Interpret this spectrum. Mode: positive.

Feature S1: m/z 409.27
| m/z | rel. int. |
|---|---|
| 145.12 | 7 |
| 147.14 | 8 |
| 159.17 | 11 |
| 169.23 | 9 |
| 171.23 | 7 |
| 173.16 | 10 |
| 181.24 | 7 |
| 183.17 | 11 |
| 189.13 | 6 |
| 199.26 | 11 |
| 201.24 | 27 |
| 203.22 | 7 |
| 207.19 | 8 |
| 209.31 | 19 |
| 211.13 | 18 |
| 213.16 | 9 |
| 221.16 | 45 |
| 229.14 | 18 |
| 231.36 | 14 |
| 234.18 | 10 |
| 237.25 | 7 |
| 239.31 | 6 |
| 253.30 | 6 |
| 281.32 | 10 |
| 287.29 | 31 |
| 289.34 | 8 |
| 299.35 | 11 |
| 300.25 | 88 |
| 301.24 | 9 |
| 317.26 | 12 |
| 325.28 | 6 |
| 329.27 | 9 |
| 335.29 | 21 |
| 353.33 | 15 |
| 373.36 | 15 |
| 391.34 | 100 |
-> Ion formula probably C27H37O3+. This spectrum alone may not be enough to confirm it. tR 49.5 min. Energy setting: 35.

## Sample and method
Listed for the study as a whole: Medicago truncatula, blank sample
Mass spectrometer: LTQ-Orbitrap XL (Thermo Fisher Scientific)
Run details: tissue: shoot; treatment: Unlabeled; organism: Medicago truncatula; cultivar: Jemalong A17
Title: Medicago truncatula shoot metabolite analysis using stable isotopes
